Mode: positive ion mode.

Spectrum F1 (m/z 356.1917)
	85.0286, 11 <C4H5O2+>
	87.0441, 20 <C4H7O2+>
	97.0284, 15 <C5H5O2+>
	99.0441, 14 <C5H7O2+>
	101.0599, 18 <C5H9O2+>
	102.0915, 16
	103.0391, 100 <C4H7O3+>
	103.0754, 21 <C5H11O2+>
	111.0443, 15 <C6H7O2+>
	143.0707, 12 <C7H11O3+>
	147.0656, 13 <C6H11O4+>
	163.0970, 13 <C7H15O4+ (C7H15NO5 lost)>
	182.0813, 25 <C9H12NO3+ (C5H18O6 lost)>
	191.0916, 13 <C8H15O5+ (C6H15NO4 lost)>
	232.0968, 15
	235.1179, 14 <C10H19O6+ (C4H11NO3 lost)>
	260.0909, 13
	265.1288, 57 <C11H21O7+ (C3H9NO2 lost)>
	274.1104, 11
	278.1035, 17
	292.0842, 16
	292.1194, 25
	293.1014, 13
	296.1141, 14
	310.1299, 23
	311.1338, 22 <C12H23O9+ (C2H7N lost)>
	320.0782, 13
	320.1144, 31
	320.1533, 11
	321.0985, 21
	321.1352, 11
	324.1060, 13
	338.0876, 18
	338.1248, 54
	338.1611, 20
	339.1069, 26
Interpretation: Ion formula probably C14H30NO9+. A better scan would help confirm this. Observed at 179 s.

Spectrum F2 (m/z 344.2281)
	87.0442, 12 <C4H7O2+>
	89.0598, 100 <C4H9O2+>
	101.0599, 2
	103.0391, 3
	107.0702, 3
	131.0702, 2
	133.0860, 72 <C6H13O3+>
	175.0966, 4
	177.1123, 18 <C8H17O4+ (C6H17NO4 lost)>
	221.1385, 2
	235.0958, 2
	239.1490, 4
	263.0913, 4
	281.1010, 4
	283.1754, 9 <C12H27O7+ (C2H7NO lost)>
	291.0862, 4
	291.1219, 2
	308.1143, 3
	309.0978, 6
	326.0879, 2
	326.1245, 4
	327.1045, 4
	327.2013, 31 <C14H31O8+ (NH3 lost)>
Interpretation: [M+NH4]+ of C14H30O8; probably heptaethylene glycol, OCCOCCOCCOCCOCCOCCOCCO or a near isomer. Observed at 167 s.

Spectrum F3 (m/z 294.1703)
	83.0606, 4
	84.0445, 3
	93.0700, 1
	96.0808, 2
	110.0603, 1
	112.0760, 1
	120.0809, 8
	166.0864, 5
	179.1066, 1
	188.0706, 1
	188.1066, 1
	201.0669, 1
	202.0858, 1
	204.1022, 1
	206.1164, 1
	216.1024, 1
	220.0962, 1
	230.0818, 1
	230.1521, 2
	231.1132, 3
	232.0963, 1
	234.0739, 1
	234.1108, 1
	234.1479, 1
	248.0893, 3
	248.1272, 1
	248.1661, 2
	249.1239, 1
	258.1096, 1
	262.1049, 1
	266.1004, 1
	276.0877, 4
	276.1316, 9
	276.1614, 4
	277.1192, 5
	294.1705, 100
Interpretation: Ion formula probably C16H24NO4+. Observed at 159 s.

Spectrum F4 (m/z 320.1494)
	95.0493, 1
	96.0810, 1
	101.0598, 1
	110.0601, 1
	116.0707, 1
	202.1225, 5 <C13H16NO+ (C4H6O4 lost)>
	202.1588, 3 <C14H20N+ (C3H2O5 lost)>
	204.1390, 1
	206.0501, 2
	214.0881, 1
	216.1024, 1
	230.1217, 1
	230.1542, 38 <C15H20NO+ (C2H2O4 lost)>
	232.1336, 1
	239.0915, 2 <C12H15O5+ (C5H7N lost)>
	240.1388, 3 <C16H18NO+ (CH4O4 lost)>
	246.1495, 6 <C15H20NO2+ (C2H2O3 lost)>
	248.1286, 1
	256.1333, 2 <C16H18NO2+ (CH2O2 + H2O lost)>
	257.1023, 2
	258.1491, 16 <C16H20NO2+ (CH2O3 lost)>
	260.1295, 1
	267.0862, 2
	274.1065, 2
	274.1464, 1
	275.1396, 1
	276.1606, 6 <C16H22NO3+ (CO2 lost)>
	285.0963, 2
	292.1201, 1
	302.0685, 1
	302.1093, 4
	302.1423, 4
	302.1765, 2
	303.1021, 2
	303.1347, 2
	320.1502, 100 <C17H22NO5+ precursor>
Interpretation: Likely formula C17H21NO5 ([M+H]+, ion C17H22NO5+). Observed at 164 s.

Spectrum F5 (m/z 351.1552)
	95.0492, 3 <C6H7O+>
	143.0857, 3 <C11H11+>
	157.1011, 3 <C12H13+ (C5H10N2O6 lost)>
	159.0809, 3 <C11H11O+ (C6H12N2O5 lost)>
	171.0803, 3 <C12H11O+ (C5H12N2O5 lost)>
	171.1167, 3 <C13H15+ (C4H8N2O6 lost)>
	173.0959, 3 <C12H13O+ (C5H10N2O5 lost)>
	185.0956, 3 <C13H13O+ (C4H10N2O5 lost)>
	199.1119, 3 <C14H15O+ (C3H8N2O5 lost)>
	201.0897, 3
	215.1051, 3
	227.1042, 3
	241.1231, 3 <C16H17O2+ (CH6N2O4 lost)>
	259.0999, 3
	269.1172, 3
	273.1226, 5 <C15H17N2O3+ (C2H6O3 lost)>
	277.1173, 3
	287.0956, 4
	287.1331, 5
	289.1161, 3
	289.1538, 4
	291.1335, 5 <C15H19N2O4+ (C2H4O2 lost)>
	301.1180, 10 <C16H17N2O4+ (CH6O2 lost)>
	305.1089, 5
	305.1473, 6
	306.1352, 2
	307.1661, 3 <C16H23N2O4+ (CO2 lost)>
	310.1286, 4 <C15H20NO6+ (C2H3N lost)>
	315.0930, 3
	315.1295, 5
	319.1291, 23 <C16H19N2O5+ (CH4O lost)>
	333.1049, 10
	333.1441, 28 <C17H21N2O5+ (H2O lost)>
	333.1845, 4
	334.1301, 5
	351.1559, 100 <C17H23N2O6+ precursor>
Interpretation: Ion formula probably C17H23N2O6+. Observed at 183 s.

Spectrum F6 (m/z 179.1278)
	87.0441, 3
	89.0598, 100 <C4H9O2+ (C4H10O2 lost)>
	91.0543, 3
	91.0754, 3
	97.0649, 9 <C6H9O+ (C2H10O3 lost)>
	103.0754, 18 <C5H11O2+ (C3H8O2 lost)>
	105.0700, 5
	107.0703, 3
	108.0444, 3
	115.0754, 5 <C6H11O2+ (C2H8O2 lost)>
	117.0546, 21 <C5H9O3+ (C3H10O lost)>
	117.0910, 66 <C6H13O2+ (C2H6O2 lost)>
	119.0856, 3
	133.0651, 3
	133.0859, 12 <C6H13O3+ (C2H6O lost)>
	133.1013, 5
	137.0598, 2
	147.0308, 3
	151.0753, 3
	161.0602, 3
	161.0957, 3
	162.0549, 3
Interpretation: Tentatively 2-[2-(2-Ethoxyethoxy)ethoxy]ethanol, CCOCCOCCOCCO (C8H18O4, [M+H]+). Class: Organooxygen compounds. Observed at 176 s.
Structure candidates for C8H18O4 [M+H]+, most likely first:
- 2-[2-(2-Ethoxyethoxy)ethoxy]ethanol, CCOCCOCCOCCO: 0.57
- 2-(2-(2-ethoxyethoxy)ethoxy)ethanol, COCCOCCOCCOC: 0.10
- none of these: 0.33

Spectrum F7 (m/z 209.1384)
	89.0598, 59 <C4H9O2+ (C5H12O3 lost)>
	103.0754, 100 <C5H11O2+ (*CCOCCOC)>
	121.0859, 3
	133.0860, 22 <C6H13O3+ (C3H8O2 lost)>
	147.1016, 6 <C7H15O3+ (*CCOCCOCCOC)>
	163.0765, 2
	164.1071, 5
	165.1131, 2
	191.0845, 3
	192.1014, 3
Interpretation: Likely COCCOCCOCCOCCO (C9H20O5, [M+H]+). Class: Organooxygen compounds. Observed at 171 s.
Structure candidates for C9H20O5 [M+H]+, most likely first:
- COCCOCCOCCOCCO: 0.82
- none of these: 0.18

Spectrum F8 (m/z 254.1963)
	87.0441, 3
	89.0598, 26 <C4H9O2+ (C7H19NO3 lost)>
	103.0390, 7 <C4H7O3+ (C7H21NO2 lost)>
	103.0754, 53 <C5H11O2+ (C6H17NO3 lost)>
	117.0547, 46 <C5H9O3+ (C6H19NO2 lost)>
	121.0859, 3
	133.0859, 20 <C6H13O3+ (C5H15NO2 lost)>
	147.1017, 9
	148.0748, 2
	151.0966, 2
	162.0911, 2
	165.1124, 4
	166.0498, 2
	166.0877, 2
	176.0705, 5
	177.1123, 4
	179.0918, 4
	180.1382, 6
	190.0890, 4
	192.1017, 3
	194.0473, 2
	194.0809, 6
	194.1537, 2
	204.0291, 4
	208.0968, 9
	208.1368, 3
	209.1385, 100 <C9H21O5+ (C2H7N lost)>
	212.0953, 3
	218.0854, 2
	222.0399, 13
	222.0798, 10
	226.1114, 2
	236.0560, 6
	236.0961, 13
	236.1327, 7
	236.1693, 7
Interpretation: Ion formula probably C11H28NO5+. Observed at 167 s.

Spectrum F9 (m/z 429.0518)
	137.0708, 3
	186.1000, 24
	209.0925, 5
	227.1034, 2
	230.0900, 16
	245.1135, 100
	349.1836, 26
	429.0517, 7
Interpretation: Ranked ion formulas (unconfirmed): C17H18ClN2O7S+ 0.41. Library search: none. Observed at 170 s.

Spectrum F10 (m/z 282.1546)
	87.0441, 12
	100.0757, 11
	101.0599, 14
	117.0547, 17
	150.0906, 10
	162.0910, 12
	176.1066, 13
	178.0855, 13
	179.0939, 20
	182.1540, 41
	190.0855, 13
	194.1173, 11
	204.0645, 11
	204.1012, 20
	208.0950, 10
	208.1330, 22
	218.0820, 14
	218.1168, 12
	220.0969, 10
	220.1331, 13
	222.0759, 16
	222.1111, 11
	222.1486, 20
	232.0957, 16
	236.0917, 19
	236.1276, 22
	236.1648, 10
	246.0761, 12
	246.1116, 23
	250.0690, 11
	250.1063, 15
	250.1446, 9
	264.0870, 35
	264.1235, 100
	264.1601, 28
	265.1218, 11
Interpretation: The ion is C11H24NO7+. A better scan would help confirm this. Observed at 171 s.

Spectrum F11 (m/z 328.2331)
	87.0442, 3
	89.0598, 97 <C4H9O2+>
	107.0702, 3
	133.0860, 71 <C6H13O3+ (C8H21NO4 lost)>
	177.1122, 25 <C8H17O4+ (C6H17NO3 lost)>
	195.1230, 6 <C8H19O5+ (C6H15NO2 lost)>
	239.1491, 5 <C10H23O6+ (C4H11NO lost)>
	283.1754, 100 <C12H27O7+ (C2H7N lost)>
	292.1201, 3
	310.0923, 3
	310.1312, 4
	328.2359, 3 <C14H34NO7+ precursor>
Interpretation: Tentatively CCOCCOCCOCCOCCOCCOCCO (C14H30O7, [M+NH4]+). Class: Organooxygen compounds. Observed at 170 s.
Structure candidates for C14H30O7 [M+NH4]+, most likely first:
- CCOCCOCCOCCOCCOCCOCCO: 0.62
- none of these: 0.38

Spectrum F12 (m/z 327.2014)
	87.0442, 3
	89.0598, 100 <C4H9O2+>
	107.0704, 2
	119.0858, 2
	124.0758, 5
	133.0860, 56 <C6H13O3+ (C8H18O5 lost)>
	147.0806, 2
	159.0804, 3
	173.0959, 3
	175.0751, 3
	177.0907, 3
	177.1124, 11 <C8H17O4+ (C6H14O4 lost)>
	180.1018, 3
	189.0910, 4
	194.1178, 2
	201.0914, 2
	203.0690, 3
	203.1067, 2
	217.0854, 4
	219.0995, 2
	221.0814, 2
	235.0979, 3
	245.0801, 3
	263.0894, 5
	264.1223, 3
	281.1028, 3
	281.1494, 3
	283.1758, 2
	291.0864, 4
	291.1305, 3
	295.0937, 3
	295.1299, 3
	309.1060, 9
	309.1443, 7
	310.1294, 4
	327.1990, 24 <C14H31O8+ precursor>
Interpretation: Tentatively heptaethylene glycol, OCCOCCOCCOCCOCCOCCOCCO or a related isomer (C14H30O8, [M+H]+). Observed at 172 s.
Structure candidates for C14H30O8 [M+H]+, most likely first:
- heptaethylene glycol, OCCOCCOCCOCCOCCOCCOCCO: 0.14
- none of these: 0.86

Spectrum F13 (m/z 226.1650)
	89.0597, 50 <C4H9O2+ (C5H15NO3 lost)>
	103.0753, 100 <C5H11O2+ (*CCOCCOC)>
	121.0859, 4
	133.0859, 31 <C6H13O3+ (C3H11NO2 lost)>
	147.1015, 13 <C7H15O3+ (*CCOCCOCCOC)>
	165.1121, 4 <C7H17O4+ (C2H7NO lost)>
	177.1121, 4
	194.0446, 3
	208.0604, 4
	209.1384, 60 <C9H21O5+ (NH3 lost)>
Interpretation: Likely COCCOCCOCCOCCO (C9H20O5, [M+NH4]+). Class: Organooxygen compounds. Observed at 168 s.
Structure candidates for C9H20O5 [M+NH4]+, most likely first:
- COCCOCCOCCOCCO: 0.81
- none of these: 0.19

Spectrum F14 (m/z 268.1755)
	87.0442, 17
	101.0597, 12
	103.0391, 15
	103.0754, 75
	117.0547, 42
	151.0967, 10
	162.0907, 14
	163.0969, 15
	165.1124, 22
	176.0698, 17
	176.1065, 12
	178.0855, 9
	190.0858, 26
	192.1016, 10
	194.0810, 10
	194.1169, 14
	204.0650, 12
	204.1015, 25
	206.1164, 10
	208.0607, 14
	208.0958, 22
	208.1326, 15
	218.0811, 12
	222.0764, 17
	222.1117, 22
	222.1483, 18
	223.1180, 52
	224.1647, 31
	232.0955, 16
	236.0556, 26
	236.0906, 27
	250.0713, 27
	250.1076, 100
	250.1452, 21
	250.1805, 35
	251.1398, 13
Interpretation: The ion is C11H26NO6+. A better scan would help confirm this. Observed at 175 s.

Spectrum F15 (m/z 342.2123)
	87.0442, 27 <C4H7O2+>
	89.0598, 59 <C4H9O2+>
	97.0283, 6 <C5H5O2+>
	103.0390, 100 <C4H7O3+>
	103.0753, 6 <C5H11O2+>
	131.0704, 27 <C6H11O3+>
	133.0860, 35 <C6H13O3+>
	147.0654, 14 <C6H11O4+ (C8H21NO4 lost)>
	163.0968, 13 <C7H15O4+ (C7H17NO4 lost)>
	175.0966, 15 <C8H15O4+ (C6H17NO4 lost)>
	177.1124, 21 <C8H17O4+ (C6H15NO4 lost)>
	191.0914, 11
	195.1239, 5
	218.0813, 6
	232.0965, 7
	234.1120, 8
	236.0918, 7
	250.1058, 6
	251.1493, 11 <C11H23O6+ (C3H9NO2 lost)>
	260.0912, 6
	264.0864, 7
	264.1218, 6
	269.1596, 21 <C11H25O7+ (C3H7NO lost)>
	278.1035, 14
	279.1469, 11
	282.0985, 6
	296.1141, 9
	297.1545, 92 <C12H25O8+ (C2H7N lost)>
	306.0989, 16
	306.1355, 7
	307.0819, 5
	307.1197, 7
	324.1090, 28
	324.1459, 18
	325.0930, 5
	325.1356, 10
Interpretation: Tentatively CCOC(=O)COCCOCCOCCOCCOCCO or a related isomer (C14H28O8, [M+NH4]+). Observed at 173 s.
Structure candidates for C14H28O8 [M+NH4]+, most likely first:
- CCOC(=O)COCCOCCOCCOCCOCCO: 0.42
- none of these: 0.58

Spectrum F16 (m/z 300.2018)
	87.0441, 2
	89.0597, 100 <C4H9O2+ (*CCOCCO)>
	107.0703, 2
	133.0859, 60 <C6H13O3+ (*CCOCCOCCO)>
	177.1121, 17
	195.1226, 4
	239.1489, 3
	283.1752, 43 <C12H27O7+ (NH3 lost)>
Interpretation: Likely Hexaethylene glycol, OCCOCCOCCOCCOCCOCCO (C12H26O7, [M+NH4]+). Class: Organooxygen compounds. Observed at 169 s.
Structure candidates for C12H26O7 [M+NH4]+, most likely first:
- Hexaethylene glycol, OCCOCCOCCOCCOCCOCCO: 0.77
- none of these: 0.23

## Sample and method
Source given for the study: environmental samples
MS platform: Q Exactive
Material: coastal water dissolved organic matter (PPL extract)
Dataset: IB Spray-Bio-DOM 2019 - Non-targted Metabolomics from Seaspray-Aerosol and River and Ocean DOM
